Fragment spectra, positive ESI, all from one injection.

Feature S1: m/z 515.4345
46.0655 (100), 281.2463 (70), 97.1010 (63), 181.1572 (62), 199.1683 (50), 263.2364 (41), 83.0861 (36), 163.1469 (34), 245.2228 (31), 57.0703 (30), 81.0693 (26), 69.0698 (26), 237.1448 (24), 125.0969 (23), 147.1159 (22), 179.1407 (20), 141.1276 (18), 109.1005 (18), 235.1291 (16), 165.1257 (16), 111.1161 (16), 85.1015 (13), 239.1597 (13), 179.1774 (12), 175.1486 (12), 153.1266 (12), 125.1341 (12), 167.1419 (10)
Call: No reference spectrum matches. Formula: undetermined. Fragments with one fitting formula: 125.0969 C8H13O+, 111.1161 C8H15+, 109.1005 C8H13+, 97.1010 C7H13+, 85.1015 C6H13+, 83.0861 C6H11+, 81.0693 C6H9+, 69.0698 C5H9+, 57.0703 C4H9+, 46.0655 C2H8N+.

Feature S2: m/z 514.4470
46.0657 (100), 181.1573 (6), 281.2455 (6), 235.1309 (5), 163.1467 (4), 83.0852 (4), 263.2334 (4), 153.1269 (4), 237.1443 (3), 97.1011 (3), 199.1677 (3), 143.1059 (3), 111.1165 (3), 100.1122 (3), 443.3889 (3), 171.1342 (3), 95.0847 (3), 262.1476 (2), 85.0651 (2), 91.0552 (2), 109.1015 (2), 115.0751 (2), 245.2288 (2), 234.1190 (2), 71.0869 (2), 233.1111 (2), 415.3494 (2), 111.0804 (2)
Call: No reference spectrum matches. Formula candidates: C30H60NO5+ 0.79. Under C30H60NO5+: main product ions: 281.2455 C18H33O2+, 235.1309 C14H19O3+, 181.1573 C12H21O+, 163.1467 C12H19+, 153.1269 C10H17O+, 83.0852 C6H11+.

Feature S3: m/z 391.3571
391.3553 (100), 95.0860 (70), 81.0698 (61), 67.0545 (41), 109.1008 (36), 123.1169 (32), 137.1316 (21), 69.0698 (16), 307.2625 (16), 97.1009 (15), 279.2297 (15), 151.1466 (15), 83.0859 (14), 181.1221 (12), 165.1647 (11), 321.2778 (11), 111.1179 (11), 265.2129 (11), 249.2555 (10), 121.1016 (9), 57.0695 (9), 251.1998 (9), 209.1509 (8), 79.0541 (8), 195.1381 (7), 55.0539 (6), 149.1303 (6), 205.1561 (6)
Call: C26H47O2+; most likely C26H46O2 as [M+H]+. No structure assigned.
Peak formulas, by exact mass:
- 391.3553 precursor
- 321.2778 C21H37O2+ (loss of C5H10)
- 307.2625 C20H35O2+ (loss of C6H12)
- 279.2297 C18H31O2+ (loss of C8H16)
- 251.1998 C16H27O2+ (loss of C10H20)
- 249.2555 C18H33+ (loss of C8H14O2)
- 195.1381 C12H19O2+ (loss of C14H28)
- 181.1221 C11H17O2+
- 165.1647 C12H21+
- 151.1466 C11H19+
- 137.1316 C10H17+
- 123.1169 C9H15+
- 121.1016 C9H13+
- 109.1008 C8H13+
- 97.1009 C7H13+
- 95.0860 C7H11+
- 83.0859 C6H11+
- 81.0698 C6H9+
- 79.0541 C6H7+
- 69.0698 C5H9+
- 67.0545 C5H7+
- 57.0695 C4H9+
- 55.0539 C4H7+

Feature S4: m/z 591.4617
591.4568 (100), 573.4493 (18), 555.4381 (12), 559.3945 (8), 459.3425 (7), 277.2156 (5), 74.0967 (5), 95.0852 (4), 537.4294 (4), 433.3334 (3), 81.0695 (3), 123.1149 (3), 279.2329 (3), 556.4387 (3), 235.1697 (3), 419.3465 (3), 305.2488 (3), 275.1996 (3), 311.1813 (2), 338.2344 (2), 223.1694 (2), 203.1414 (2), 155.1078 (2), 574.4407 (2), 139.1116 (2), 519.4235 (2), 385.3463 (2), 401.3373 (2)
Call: Best ion formula, uncertain: C36H63O6+.
Peak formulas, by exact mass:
- 591.4568 precursor
- 573.4493 C36H61O5+ (loss of H2O)
- 555.4381 C36H59O4+ (loss of 2 H2O)
- 537.4294 C36H57O3+ (loss of 3 H2O)
- 459.3425 C29H47O4+ (loss of C7H16O2)
- 433.3334 C27H45O4+ (loss of C9H18O2)
- 401.3373 C27H45O2+ (loss of C9H18O4)
- 385.3463 C27H45O+
- 305.2488 C20H33O2+
- 279.2329 C18H31O2+
- 277.2156 C18H29O2+
- 275.1996 C18H27O2+
- 235.1697 C15H23O2+
- 223.1694 C14H23O2+
- 203.1414 C14H19O+
- 139.1116 C9H15O+
- 95.0852 C7H11+
- 81.0695 C6H9+

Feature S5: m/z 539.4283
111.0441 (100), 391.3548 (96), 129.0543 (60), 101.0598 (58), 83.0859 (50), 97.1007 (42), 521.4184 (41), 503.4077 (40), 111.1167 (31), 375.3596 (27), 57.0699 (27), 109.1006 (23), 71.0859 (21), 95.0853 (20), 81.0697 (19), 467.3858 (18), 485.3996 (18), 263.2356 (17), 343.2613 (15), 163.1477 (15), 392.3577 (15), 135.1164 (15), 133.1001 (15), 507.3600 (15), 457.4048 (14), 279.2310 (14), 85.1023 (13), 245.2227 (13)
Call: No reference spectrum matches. Formula: undetermined. Precursor loses H2O to 521.4184, 2 H2O to 503.4077. Fragments with one fitting formula: 163.1477 C12H19+, 135.1164 C10H15+, 111.1167 C8H15+, 109.1006 C8H13+, 97.1007 C7H13+, 95.0853 C7H11+, 85.1023 C6H13+, 83.0859 C6H11+, 81.0697 C6H9+, 71.0859 C5H11+, 57.0699 C4H9+.

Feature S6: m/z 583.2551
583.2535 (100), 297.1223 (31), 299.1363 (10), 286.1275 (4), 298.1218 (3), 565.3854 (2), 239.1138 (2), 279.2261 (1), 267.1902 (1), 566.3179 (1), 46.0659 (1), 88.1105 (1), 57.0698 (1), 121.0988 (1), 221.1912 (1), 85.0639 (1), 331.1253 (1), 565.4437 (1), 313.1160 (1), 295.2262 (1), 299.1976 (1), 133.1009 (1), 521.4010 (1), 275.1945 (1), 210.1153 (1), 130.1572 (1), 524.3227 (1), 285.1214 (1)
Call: C33H35N4O6+; most likely C33H34N4O6 as [M+H]+. No structure assigned.
Candidates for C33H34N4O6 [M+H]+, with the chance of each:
- 0.32 C=CC1=C(C)C(=O)NC1=Cc1[nH]c(Cc2[nH]c3c(c2CCC(=O)O)C(C)C2=C(C=C)C(=O)NC2=C3)c(CCC(=O)O)c1C
- 0.06 COc1cn2c(c(Cc3c4n(cc(OC)c3=O)-c3c(ccnc3CC(C)C)C4O)c1=O)C(=O)c1ccnc(CC(C)C)c1-2 (in silico)
- 0.03 COc1cc2c(cc1OCCCOc1cc3c(cc1OC)C(=O)N1C=C(C4CC4)CC1C=N3)N=CC1CC(C)=CN1C2=O
- 0.59 not listed
Peak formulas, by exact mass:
- 583.2535 precursor
- 298.1218 C21H16NO+
- 297.1223 C17H17N2O3+
- 286.1275 C13H20NO6+
- 239.1138 C10H15N4O3+

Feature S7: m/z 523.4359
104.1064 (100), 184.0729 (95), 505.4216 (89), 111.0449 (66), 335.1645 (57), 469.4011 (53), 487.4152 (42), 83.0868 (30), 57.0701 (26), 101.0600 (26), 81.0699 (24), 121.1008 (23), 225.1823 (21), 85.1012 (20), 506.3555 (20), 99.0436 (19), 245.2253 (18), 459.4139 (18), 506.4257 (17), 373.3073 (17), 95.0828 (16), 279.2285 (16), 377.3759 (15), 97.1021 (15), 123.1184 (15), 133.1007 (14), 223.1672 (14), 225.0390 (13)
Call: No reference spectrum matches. Formula: undetermined. Precursor loses H2O to 505.4216, 2 H2O to 487.4152, 3 H2O to 469.4011, C6H10O4 to 377.3759. Fragments with one fitting formula: 133.1007 C10H13+, 121.1008 C9H13+, 111.0449 C6H7O2+, 104.1064 C5H14NO+, 97.1021 C7H13+, 85.1012 C6H13+, 81.0699 C6H9+, 57.0701 C4H9+. Commonly read as 104.1064 (choline), though other structures fit.

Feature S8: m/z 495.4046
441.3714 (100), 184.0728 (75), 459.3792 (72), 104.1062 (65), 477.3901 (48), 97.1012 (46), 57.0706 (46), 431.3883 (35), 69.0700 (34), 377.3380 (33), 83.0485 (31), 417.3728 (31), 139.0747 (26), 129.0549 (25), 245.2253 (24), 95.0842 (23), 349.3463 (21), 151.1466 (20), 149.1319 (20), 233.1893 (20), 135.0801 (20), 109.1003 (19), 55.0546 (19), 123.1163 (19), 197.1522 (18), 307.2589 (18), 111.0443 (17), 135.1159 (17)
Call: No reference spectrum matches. Formula: undetermined. Precursor loses 3 H2O to 441.3714, CH2O2 + H2O to 431.3883, C6H10O4 to 349.3463. Fragments with one fitting formula: 149.1319 C11H17+, 123.1163 C9H15+, 104.1062 C5H14NO+, 97.1012 C7H13+, 69.0700 C5H9+, 57.0706 C4H9+, 55.0546 C4H7+. Commonly read as 104.1062 (choline), though other structures fit.

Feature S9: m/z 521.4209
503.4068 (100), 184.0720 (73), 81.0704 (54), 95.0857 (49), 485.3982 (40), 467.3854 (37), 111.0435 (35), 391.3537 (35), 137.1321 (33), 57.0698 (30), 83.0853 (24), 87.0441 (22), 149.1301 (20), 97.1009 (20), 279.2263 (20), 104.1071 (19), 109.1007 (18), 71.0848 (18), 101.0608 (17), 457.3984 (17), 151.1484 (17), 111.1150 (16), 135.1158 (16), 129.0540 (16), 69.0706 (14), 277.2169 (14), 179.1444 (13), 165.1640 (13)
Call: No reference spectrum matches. Formula: undetermined. Precursor loses H2O to 503.4068, 2 H2O to 485.3982. Fragments with one fitting formula: 165.1640 C12H21+, 151.1484 C11H19+, 137.1321 C10H17+, 109.1007 C8H13+, 104.1071 C5H14NO+, 97.1009 C7H13+, 95.0857 C7H11+, 87.0441 C4H7O2+, 83.0853 C6H11+, 81.0704 C6H9+, 71.0848 C5H11+, 69.0706 C5H9+, 57.0698 C4H9+. Commonly read as 104.1071 (choline), though other structures fit.

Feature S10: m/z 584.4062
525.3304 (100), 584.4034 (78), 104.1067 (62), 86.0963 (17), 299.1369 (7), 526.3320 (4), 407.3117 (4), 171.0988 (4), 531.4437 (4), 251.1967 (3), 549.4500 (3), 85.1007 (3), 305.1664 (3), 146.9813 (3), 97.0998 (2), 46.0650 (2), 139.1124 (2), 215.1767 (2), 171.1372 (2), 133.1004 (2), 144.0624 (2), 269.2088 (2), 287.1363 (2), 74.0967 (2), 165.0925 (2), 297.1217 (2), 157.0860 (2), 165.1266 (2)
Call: A weak lead: LPC O-22:2, C30H60NO6P, [M+Na]+.
Peak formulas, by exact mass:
- 584.4034 precursor
- 525.3304 C27H51NaO6P+ (loss of C3H9N)
- 299.1369 C13H25NaO4P+
- 104.1067 C5H14NO+
- 86.0963 C5H12N+

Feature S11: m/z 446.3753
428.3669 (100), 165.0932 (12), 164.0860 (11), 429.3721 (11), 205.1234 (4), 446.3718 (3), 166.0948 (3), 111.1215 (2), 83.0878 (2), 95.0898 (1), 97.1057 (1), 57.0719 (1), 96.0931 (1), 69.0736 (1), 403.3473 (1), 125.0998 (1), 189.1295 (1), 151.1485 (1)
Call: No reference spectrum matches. Formula candidates: C25H53NO3P+ 0.28.

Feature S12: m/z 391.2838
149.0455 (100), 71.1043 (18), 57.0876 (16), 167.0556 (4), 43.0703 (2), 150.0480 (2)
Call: Reads as siloxane background ion.

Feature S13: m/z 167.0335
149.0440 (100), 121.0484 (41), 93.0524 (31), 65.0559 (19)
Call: Reads as siloxane background ion.

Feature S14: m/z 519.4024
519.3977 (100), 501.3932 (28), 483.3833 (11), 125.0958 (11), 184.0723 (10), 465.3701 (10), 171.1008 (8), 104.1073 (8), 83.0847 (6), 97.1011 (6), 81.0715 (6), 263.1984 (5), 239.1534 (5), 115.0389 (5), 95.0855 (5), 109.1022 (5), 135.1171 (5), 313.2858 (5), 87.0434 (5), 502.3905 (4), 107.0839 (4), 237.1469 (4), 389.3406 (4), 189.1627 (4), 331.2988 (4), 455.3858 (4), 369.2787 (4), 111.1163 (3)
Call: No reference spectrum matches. Formula: undetermined. Precursor loses H2O to 501.3932, 2 H2O to 483.3833, 3 H2O to 465.3701, CH2O2 + H2O to 455.3858. Fragments with one fitting formula: 135.1171 C10H15+, 115.0389 C5H7O3+, 111.1163 C8H15+, 109.1022 C8H13+, 104.1073 C5H14NO+, 97.1011 C7H13+, 95.0855 C7H11+, 87.0434 C4H7O2+, 83.0847 C6H11+. Commonly read as 104.1073 (choline), though other structures fit.

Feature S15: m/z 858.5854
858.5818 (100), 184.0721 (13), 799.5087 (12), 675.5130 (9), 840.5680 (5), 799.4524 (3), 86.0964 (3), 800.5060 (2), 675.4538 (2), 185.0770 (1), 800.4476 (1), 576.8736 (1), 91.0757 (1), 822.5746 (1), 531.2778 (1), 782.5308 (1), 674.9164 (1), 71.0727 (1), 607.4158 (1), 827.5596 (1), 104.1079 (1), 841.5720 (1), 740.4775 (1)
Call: C46H85NO11P+; most likely C46H84NO11P as [M+H]+. No structure assigned. Likely class: Glycerophospholipids.
Candidates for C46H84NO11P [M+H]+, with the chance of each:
- 0.13 CCCCCCCCCCCCCCCCCC(=O)OCC(COP(=O)([O-])OCC[N+](C)(C)C)OC(=O)CCCC=CCC1C2CC(OO2)C1C=CC(O)CCCCC
- 0.08 CCC=CCC(O)C=CC1OC(O)CC(O)C1CC=CCCCC(=O)OC(COCCCCCCCCC=CCCCCCCCC)COP(=O)([O-])OCC[N+](C)(C)C
- 0.04 CCCCCCCCC=CCCCCCCCC(=O)OCC(COP(=O)([O-])OCC[N+](C)(C)C)OC(=O)CCCCCCC1C(O)CC(=O)C1C=CC(O)CCCCC
- 0.03 CCCCCCCCC=CCCCCCCCC(=O)OCC(COP(=O)([O-])OCC[N+](C)(C)C)OC(=O)CCCC=CCC1C(O)CC(O)C1C=CC(O)CCCCC
- 0.03 CCCCCCC=CCCCCCCCCC=COC(COC(=O)CCCCC(=O)CC1C(O)CC(O)C1C=CC(O)CCCCC)COP(=O)([O-])OCC[N+](C)(C)C
- 0.69 not listed
Peak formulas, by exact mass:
- 858.5818 precursor
- 840.5680 C46H83NO10P+ (loss of H2O)
- 800.5060 C42H75NO11P+ (loss of C4H10)
- 799.5087 C43H76O11P+ (loss of C3H9N)
- 782.5308 C43H77NO9P+ (loss of C3H8O2)
- 607.4158 C35H59O8+
- 184.0721 C5H15NO4P+
- 104.1079 C5H14NO+
- 91.0757 C4H11O2+
- 86.0964 C5H12N+

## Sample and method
Organism: Homo sapiens
Acquired on: 6545 Q-TOF LC/MS
Dataset: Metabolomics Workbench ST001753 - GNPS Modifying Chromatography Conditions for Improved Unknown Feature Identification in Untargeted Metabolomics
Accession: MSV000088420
